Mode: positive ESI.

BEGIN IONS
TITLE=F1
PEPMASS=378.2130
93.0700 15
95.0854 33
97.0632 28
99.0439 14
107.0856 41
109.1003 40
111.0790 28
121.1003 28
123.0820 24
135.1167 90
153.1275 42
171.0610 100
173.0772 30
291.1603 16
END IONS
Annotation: No formula scored well. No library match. Retention 5.9 min.

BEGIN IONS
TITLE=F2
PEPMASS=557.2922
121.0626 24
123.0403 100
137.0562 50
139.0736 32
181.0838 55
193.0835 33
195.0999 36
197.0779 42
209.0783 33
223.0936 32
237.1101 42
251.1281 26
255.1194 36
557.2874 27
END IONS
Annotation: Ranked ion formulas (unconfirmed): C26H46NaO11+, score 0.12. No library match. Retention 9.6 min.

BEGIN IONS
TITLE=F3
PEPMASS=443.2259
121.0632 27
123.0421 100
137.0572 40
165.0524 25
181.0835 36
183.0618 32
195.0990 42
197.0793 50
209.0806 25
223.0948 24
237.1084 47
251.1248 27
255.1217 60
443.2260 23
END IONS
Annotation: Tentative composition C20H36NaO9+. Another ion of the same compound would help confirm this. Retention 9.9 min.

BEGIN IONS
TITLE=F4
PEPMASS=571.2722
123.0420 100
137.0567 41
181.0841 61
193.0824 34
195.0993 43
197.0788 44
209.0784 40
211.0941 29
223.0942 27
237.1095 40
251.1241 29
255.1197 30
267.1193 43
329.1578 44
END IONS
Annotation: Ranked ion formulas (unconfirmed): C26H44NaO12+, score 0.11. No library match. Retention 10.0 min.

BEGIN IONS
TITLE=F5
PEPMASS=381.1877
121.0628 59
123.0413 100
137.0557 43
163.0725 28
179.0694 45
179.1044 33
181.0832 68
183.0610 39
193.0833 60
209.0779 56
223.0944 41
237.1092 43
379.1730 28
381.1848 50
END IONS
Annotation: Ranked ion formulas (unconfirmed): C18H30NaO7+, score 0.08. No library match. Retention 12.1 min.

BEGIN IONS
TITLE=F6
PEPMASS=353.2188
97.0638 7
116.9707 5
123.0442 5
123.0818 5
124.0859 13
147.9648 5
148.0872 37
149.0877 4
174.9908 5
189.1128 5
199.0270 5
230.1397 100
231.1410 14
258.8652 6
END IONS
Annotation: Ranked ion formulas (unconfirmed): C17H29N4O4+, score 0.12. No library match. Retention 12.2 min.

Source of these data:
Organism or sample type: Mus musculus
Acquired on: maXis
Study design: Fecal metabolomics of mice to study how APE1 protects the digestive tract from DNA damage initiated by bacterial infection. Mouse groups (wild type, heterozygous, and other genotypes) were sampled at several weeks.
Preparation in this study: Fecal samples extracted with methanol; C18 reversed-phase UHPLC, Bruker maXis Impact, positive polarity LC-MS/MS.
Extract: methanol
Material: feces
Method: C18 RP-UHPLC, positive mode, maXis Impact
Dataset: SEED Mouse Fecal
